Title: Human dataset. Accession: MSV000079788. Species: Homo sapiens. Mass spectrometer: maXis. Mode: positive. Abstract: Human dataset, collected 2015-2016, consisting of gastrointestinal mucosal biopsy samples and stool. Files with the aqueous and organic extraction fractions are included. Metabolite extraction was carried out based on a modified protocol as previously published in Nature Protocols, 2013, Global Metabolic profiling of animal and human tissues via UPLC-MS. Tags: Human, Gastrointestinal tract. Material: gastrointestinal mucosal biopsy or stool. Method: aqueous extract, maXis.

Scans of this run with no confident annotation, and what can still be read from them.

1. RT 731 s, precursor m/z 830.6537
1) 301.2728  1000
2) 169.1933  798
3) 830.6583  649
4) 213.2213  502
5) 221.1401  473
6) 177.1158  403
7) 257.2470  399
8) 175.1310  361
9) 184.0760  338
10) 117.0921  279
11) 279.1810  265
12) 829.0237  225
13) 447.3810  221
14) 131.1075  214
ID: Low-mass fragments fit 169.1933 C12H25+, 131.1075 C7H15O2+. Formula: undetermined. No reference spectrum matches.

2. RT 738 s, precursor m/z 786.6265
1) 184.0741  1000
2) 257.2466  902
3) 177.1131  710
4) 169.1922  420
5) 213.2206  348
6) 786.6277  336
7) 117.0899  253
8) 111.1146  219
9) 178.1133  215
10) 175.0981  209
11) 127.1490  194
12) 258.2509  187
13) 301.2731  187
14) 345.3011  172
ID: Low-mass fragments fit 127.1490 C9H19+. Formula: undetermined. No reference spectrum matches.

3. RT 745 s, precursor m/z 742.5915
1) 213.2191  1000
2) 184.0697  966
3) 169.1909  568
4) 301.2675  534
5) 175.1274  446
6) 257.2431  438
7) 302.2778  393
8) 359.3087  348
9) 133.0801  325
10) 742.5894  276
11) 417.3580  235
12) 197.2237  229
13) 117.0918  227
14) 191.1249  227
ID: Low-mass fragments fit 117.0918 C6H13O2+. Formula: undetermined. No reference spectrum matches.

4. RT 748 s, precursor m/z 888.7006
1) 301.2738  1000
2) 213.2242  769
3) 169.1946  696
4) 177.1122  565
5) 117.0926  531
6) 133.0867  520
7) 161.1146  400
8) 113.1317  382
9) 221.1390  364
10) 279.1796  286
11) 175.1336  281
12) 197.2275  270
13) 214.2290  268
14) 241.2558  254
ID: Low-mass fragments fit 169.1946 C12H25+, 113.1317 C8H17+. Formula: undetermined. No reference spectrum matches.

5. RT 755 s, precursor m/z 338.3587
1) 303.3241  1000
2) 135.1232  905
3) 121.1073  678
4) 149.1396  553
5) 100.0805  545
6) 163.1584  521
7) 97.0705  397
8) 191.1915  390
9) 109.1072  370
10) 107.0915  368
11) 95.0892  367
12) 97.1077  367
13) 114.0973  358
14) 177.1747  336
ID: Formula: undetermined. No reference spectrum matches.

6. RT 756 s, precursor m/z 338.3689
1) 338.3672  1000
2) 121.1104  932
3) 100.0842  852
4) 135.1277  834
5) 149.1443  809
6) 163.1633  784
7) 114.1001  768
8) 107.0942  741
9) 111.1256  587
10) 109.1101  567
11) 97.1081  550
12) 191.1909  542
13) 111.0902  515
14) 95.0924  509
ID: Formula: undetermined. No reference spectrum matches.

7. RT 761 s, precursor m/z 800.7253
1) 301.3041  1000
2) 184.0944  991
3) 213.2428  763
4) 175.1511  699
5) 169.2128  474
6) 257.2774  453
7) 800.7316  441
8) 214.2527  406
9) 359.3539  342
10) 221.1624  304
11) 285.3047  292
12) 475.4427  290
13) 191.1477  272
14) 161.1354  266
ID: Tentative composition C55H94NO2+. Much of the strong signal is not assigned to this ion.

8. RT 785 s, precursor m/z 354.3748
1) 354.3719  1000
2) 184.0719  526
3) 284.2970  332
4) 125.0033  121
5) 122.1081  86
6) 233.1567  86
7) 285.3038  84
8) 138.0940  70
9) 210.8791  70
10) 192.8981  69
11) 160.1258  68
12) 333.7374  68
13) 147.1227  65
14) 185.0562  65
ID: Low-mass fragments fit 147.1227 C5H15N4O+. Formula: undetermined. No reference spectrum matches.

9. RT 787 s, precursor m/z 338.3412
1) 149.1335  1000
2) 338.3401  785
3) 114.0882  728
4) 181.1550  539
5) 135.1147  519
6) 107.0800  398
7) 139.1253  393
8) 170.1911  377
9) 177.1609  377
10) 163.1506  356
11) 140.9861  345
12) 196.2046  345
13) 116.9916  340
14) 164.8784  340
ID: Tentative composition C22H44NO+. Much of the strong signal is not assigned to this ion.

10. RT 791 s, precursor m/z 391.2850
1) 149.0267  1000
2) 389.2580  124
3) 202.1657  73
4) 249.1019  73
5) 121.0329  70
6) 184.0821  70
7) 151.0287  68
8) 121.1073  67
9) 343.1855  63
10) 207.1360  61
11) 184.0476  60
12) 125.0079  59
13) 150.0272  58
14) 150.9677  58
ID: Tentative composition C24H39O4+. Much of the strong signal is not assigned to this ion.

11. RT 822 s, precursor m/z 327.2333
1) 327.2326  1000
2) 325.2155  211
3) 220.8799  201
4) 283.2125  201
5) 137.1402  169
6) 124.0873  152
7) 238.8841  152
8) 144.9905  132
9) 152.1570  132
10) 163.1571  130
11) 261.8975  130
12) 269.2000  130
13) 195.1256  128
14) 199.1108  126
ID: Tentative composition C22H31O2+. A better scan would help confirm this. Much of the strong signal is not assigned to this ion.

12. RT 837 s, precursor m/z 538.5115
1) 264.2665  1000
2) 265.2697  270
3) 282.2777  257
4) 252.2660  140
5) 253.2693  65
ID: Tentative formulas, best first: C36H64N3+ (score 0.10, explains 34%). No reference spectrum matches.

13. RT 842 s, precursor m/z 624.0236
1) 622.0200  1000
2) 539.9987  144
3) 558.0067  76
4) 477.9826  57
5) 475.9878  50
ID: Likely inorganic or metal-containing ion. A better scan would help confirm this.

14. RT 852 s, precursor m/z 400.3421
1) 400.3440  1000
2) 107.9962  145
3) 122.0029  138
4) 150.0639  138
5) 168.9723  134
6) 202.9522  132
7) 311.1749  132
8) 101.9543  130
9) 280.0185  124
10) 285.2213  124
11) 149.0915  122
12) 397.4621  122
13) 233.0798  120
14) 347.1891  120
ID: Tentative composition C23H46NO4+. Much of the strong signal is not assigned to this ion.

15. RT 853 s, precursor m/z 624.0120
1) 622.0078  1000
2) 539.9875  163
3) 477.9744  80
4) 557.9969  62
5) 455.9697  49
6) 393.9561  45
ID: Likely inorganic or metal-containing ion.

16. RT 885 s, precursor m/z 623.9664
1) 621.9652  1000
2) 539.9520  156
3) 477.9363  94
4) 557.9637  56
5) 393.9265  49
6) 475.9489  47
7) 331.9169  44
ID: Likely inorganic or metal-containing ion.

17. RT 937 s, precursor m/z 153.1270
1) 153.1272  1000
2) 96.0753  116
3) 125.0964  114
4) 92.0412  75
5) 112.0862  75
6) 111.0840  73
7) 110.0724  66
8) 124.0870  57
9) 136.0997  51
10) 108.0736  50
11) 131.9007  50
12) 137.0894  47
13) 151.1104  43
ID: Tentative composition C10H17O+.

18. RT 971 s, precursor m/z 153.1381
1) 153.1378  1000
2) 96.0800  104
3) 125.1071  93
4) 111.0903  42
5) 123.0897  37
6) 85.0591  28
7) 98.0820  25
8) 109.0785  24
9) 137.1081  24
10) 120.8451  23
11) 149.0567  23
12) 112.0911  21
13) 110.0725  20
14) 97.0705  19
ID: Ion formula C9H17N2+; adduct and structure open.

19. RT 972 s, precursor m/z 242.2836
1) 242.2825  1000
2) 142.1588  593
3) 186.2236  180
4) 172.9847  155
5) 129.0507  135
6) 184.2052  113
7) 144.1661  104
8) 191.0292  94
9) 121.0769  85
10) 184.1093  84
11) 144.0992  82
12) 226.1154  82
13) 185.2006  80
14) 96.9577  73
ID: Tentatively Tetrabutylammonium, CCCC[N+](CCCC)(CCCC)CCCC (C16H36N, [M]+).

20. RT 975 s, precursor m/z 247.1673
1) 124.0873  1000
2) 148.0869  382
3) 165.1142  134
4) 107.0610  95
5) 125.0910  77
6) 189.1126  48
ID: Tentative composition C12H19N6+.
Peak assignments: m/z 189.1126 C10H13N4+ loss of C2H6N2 | m/z 165.1142 C8H13N4+ loss of C4H6N2 | m/z 148.0869 C8H10N3+ loss of C4H9N3 | m/z 124.0873 C6H10N3+ loss of C6H9N3 | m/z 107.0610 C6H7N2+ loss of C6H12N4

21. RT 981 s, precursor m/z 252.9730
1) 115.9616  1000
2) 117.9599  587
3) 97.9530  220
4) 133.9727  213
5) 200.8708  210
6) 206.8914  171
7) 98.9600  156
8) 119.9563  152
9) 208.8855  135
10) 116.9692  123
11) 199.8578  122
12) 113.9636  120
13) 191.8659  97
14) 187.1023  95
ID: Likely inorganic or metal-containing ion. A better scan would help confirm this.

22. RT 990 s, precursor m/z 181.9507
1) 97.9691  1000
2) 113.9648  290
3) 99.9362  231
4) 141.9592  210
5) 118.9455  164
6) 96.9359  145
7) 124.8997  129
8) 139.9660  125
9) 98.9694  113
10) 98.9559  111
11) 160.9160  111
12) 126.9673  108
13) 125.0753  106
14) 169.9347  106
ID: Likely inorganic or metal-containing ion. A better scan would help confirm this.

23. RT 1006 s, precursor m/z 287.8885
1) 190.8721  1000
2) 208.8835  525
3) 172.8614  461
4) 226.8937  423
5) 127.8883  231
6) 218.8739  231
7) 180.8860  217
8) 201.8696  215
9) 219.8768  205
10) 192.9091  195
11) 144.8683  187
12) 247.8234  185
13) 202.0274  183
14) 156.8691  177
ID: Likely inorganic or metal-containing ion. A better scan would help confirm this.

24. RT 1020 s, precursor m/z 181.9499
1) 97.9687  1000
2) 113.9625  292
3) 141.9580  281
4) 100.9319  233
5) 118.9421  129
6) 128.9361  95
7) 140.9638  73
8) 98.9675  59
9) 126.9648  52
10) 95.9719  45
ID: Likely inorganic or metal-containing ion.
